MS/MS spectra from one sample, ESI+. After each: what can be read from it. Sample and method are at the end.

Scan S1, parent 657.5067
+++ (20-100%): 657.507 [precursor]	319.224 [C18H32NaO3+]
++ (5-20%): 375.251 [C21H36NaO4+]
+ (0-5%): 339.289 [C21H39O3+]	320.228
What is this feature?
Ion formula probably C39H70NaO6+. It comes off at 1000 s.

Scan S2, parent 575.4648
+++ (20-100%): 319.225 [C18H32NaO3+]	575.464 [precursor]
++ (5-20%): 71.086 [C5H11+]	79.055	95.086 [C7H11+]	83.087	81.070 [C6H9+]
+ (0-5%): 97.102 [C7H13+]	109.101 [C8H13+]	320.228
Annotation?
Ion C34H64NaO5+, likely [M+Na]+ of C34H64O5; structure open. It comes off at 986 s.

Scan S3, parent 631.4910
+++ (20-100%): 631.491 [precursor]	319.224 [C18H32NaO3+]
++ (5-20%): 375.250 [C21H36NaO4+]
+ (0-5%): 353.225	135.117 [C10H15+]	97.101 [C7H13+]	117.067	81.068	319.182	351.191
Identity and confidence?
Ion formula probably C37H68NaO6+. It comes off at 1001 s.

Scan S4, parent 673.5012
+++ (20-100%): 613.481	673.499 [precursor]
++ (5-20%): 614.481	361.231	319.227 [C20H31O3+]	313.275	67.056
+ (0-5%): 416.247
Which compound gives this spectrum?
Ion C39H70NaO7+, likely [M+Na]+ of C39H70O7; structure open. Likely class: Fatty Acyls. A better scan would help confirm this. It comes off at 1001 s.
Chance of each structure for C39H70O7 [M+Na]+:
calamistrin B, CCCCCCCCCCCCC(O)C1CCC(C(CC(O)CCCCCCCCCCCCC2=CC(C)OC2=O)OC(C)=O)O1 0.09
CCCCCCCCCCCCCCC(O)C1CCC(C(CC(O)CCCCCCCCCCC2=CC(C)OC2=O)OC(C)=O)O1 0.04
none of these 0.87

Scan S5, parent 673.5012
+++ (20-100%): 613.481	673.493 [precursor]
++ (5-20%): 361.236 [C22H33O4+]	614.485	335.257	317.246 [C21H33O2+]
+ (0-5%): 358.242
What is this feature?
Ion C39H70NaO7+, likely [M+Na]+ of C39H70O7; structure open. Likely class: Fatty Acyls. It comes off at 1003 s.
Chance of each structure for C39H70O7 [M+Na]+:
calamistrin B, CCCCCCCCCCCCC(O)C1CCC(C(CC(O)CCCCCCCCCCCCC2=CC(C)OC2=O)OC(C)=O)O1 0.10
CCCCCCCCCCCCCCC(O)C1CCC(C(CC(O)CCCCCCCCCCC2=CC(C)OC2=O)OC(C)=O)O1 0.05
none of these 0.85

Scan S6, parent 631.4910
+++ (20-100%): 631.491 [precursor]	319.225 [C18H32NaO3+]
++ (5-20%): 375.251 [C21H36NaO4+]	313.275
+ (0-5%): 320.225
Best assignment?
Ion formula probably C37H68NaO6+. It comes off at 999 s.

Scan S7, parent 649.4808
+++ (20-100%): 649.481 [precursor]
++ (5-20%): 468.357 [C29H49NaO3+•]	204.113
+ (0-5%): 469.362	243.100 [C15H15O3+]	257.114 [C14H18NaO3+]	203.105 [C11H16NaO2+]	631.467 [C40H64NaO4+ loss of H2O]
Best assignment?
Ion formula probably C40H66NaO5+. It comes off at 996 s.

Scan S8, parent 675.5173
+++ (20-100%): 545.381 [C31H54NaO6+ loss of C8H18O]
++ (5-20%): 587.428 [C34H60NaO6+ loss of C5H12O]	675.513 [precursor]	657.507 [C39H70NaO6+ loss of H2O]	546.385	491.370 [C28H52NaO5+ loss of C11H20O2]	435.308 [C24H44NaO5+]	335.145 [C16H24NaO6+]	263.125 [C13H20NaO4+]	211.058 [C8H12NaO5+]
+ (0-5%): 546.423
Annotation?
Ion formula probably C39H72NaO7+. It comes off at 988 s.

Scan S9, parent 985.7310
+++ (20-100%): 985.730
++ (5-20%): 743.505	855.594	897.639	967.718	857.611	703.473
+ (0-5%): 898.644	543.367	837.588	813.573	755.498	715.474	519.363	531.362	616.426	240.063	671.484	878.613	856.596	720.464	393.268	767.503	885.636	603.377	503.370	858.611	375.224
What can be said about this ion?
Mass differences fit H2O to 967.718. It comes off at 1005 s.

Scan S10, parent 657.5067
+++ (20-100%): 657.507 [precursor]	319.224 [C18H32NaO3+]
++ (5-20%): 375.251 [C21H36NaO4+]
+ (0-5%): 339.290 [C21H39O3+]	83.086 [C6H11+]
Which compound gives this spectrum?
Ion formula probably C39H70NaO6+. It comes off at 1001 s.

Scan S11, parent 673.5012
+++ (20-100%): 673.503 [precursor]	613.481 [C37H66NaO5+ loss of C2H4O2]
++ (5-20%): 361.236 [C22H33O4+]	614.483	417.262 [C23H38NaO5+]	319.223 [C18H32NaO3+]
+ (0-5%): 545.373	55.053 [C4H7+]
Identity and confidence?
Ion C39H70NaO7+, likely [M+Na]+ of C39H70O7; structure open. Likely class: Fatty Acyls. It comes off at 998 s.
Chance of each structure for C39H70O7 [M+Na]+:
calamistrin B, CCCCCCCCCCCCC(O)C1CCC(C(CC(O)CCCCCCCCCCCCC2=CC(C)OC2=O)OC(C)=O)O1 0.10
CCCCCCCCCCCCCCC(O)C1CCC(C(CC(O)CCCCCCCCCCC2=CC(C)OC2=O)OC(C)=O)O1 0.05
none of these 0.85

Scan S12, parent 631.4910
+++ (20-100%): 631.491 [precursor]	319.224 [C18H32NaO3+]
++ (5-20%): 375.251 [C21H36NaO4+]	313.273 [C19H37O3+]
+ (0-5%): 320.229
Which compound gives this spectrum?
Ion formula probably C37H68NaO6+. It comes off at 998 s.

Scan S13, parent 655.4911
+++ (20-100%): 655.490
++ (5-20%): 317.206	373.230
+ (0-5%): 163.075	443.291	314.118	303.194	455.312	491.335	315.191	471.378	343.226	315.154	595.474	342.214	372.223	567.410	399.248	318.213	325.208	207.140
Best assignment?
Ion formula C39H68NaO6+; adduct and structure open. A better scan would help confirm this. It comes off at 985 s.

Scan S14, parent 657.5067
+++ (20-100%): 657.507 [precursor]
++ (5-20%): 319.225 [C20H31O3+]	375.251 [C21H36NaO4+]
+ (0-5%): 317.209 [C18H30NaO3+]	339.285 [C19H40NaO3+]	243.137	539.434	289.142 [C17H21O4+]	373.233 [C21H34NaO4+]	177.163 [C13H21+]	320.230	151.148 [C11H19+]
Best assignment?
Ion formula probably C39H70NaO6+. It comes off at 1004 s.

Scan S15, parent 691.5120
+++ (20-100%): 377.266 [C21H38NaO4+]	181.048 [C7H10NaO4+]	449.289	253.069	265.139	461.360 [C27H50NaO4+]	351.178 [C17H28NaO6+]	240.061	673.499 [C39H70NaO7+ loss of H2O]	691.515 [precursor]	477.318 [C26H46NaO6+]	393.226 [C20H34NaO6+]
++ (5-20%): 365.194 [C18H30NaO6+]	209.081 [C11H13O4+]	83.047 [C3H8NaO+]	133.100	267.085 [C13H15O6+]	417.260 [C23H38NaO5+]	237.111 [C13H17O4+]	549.373	309.131 [C14H22NaO6+]	296.123	379.206	436.273	589.407 [C33H58NaO7+ loss of C6H14O]	338.165	339.289 [C21H39O3+]	491.357 [C26H51O8+]
Identity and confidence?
Ion formula probably C39H72NaO8+. This ion alone may not settle the call. It comes off at 1004 s.

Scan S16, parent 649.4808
+++ (20-100%): 649.481 [precursor]	468.357 [C29H49NaO3+•]
++ (5-20%): 204.112
+ (0-5%): 469.364 [C29H50NaO3+ loss of C11H16O2]	271.130 [C15H20NaO3+]	631.471	243.101 [C15H15O3+]
Identity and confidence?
Ion formula probably C40H66NaO5+. It comes off at 995 s.

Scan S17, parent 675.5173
+++ (20-100%): 545.382 [C31H54NaO6+ loss of C8H18O]	547.396 [C31H56NaO6+ loss of C8H16O]	675.517 [precursor]
++ (5-20%): 587.430	546.423	207.099 [C10H16NaO3+]	657.507 [C39H70NaO6+ loss of H2O]	405.261 [C22H38NaO5+]	363.286 [C21H40NaO3+]
+ (0-5%): 335.183 [C17H28NaO5+]	449.317
Which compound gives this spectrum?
Ion formula probably C39H72NaO7+. It comes off at 989 s.

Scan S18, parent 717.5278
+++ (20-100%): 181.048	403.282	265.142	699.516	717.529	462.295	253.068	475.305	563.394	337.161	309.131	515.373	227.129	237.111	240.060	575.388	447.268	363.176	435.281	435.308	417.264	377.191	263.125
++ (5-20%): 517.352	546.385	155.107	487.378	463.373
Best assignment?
Mass differences fit H2O to 699.516. Small ions: 155.107 C9H15O2+. It comes off at 1006 s.

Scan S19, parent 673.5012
+++ (20-100%): 613.479 [C37H66NaO5+ loss of C2H4O2]
++ (5-20%): 109.103	545.421 [C34H57O5+ loss of C5H13NaO2]	362.243	391.233	545.375	69.069 [C5H9+]
+ (0-5%): 321.240 [C18H34NaO3+]	472.383
Which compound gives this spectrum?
Ion formula probably C39H70NaO7+. It comes off at 1006 s.
Chance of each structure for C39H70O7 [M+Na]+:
calamistrin B, CCCCCCCCCCCCC(O)C1CCC(C(CC(O)CCCCCCCCCCCCC2=CC(C)OC2=O)OC(C)=O)O1 0.20
none of these 0.80

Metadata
Source: Austrobuxus carunculatus
Preparation in this study: Fruit extracted with ethyl acetate; Agilent 6540 Q-TOF LC-MS/MS, DDA, positive ionisation.
Run details: extract: ethyl acetate; material: fruit; method: Agilent 6540 Q-TOF, DDA, positive mode
Dataset: Austrobuxus carunculatus submission
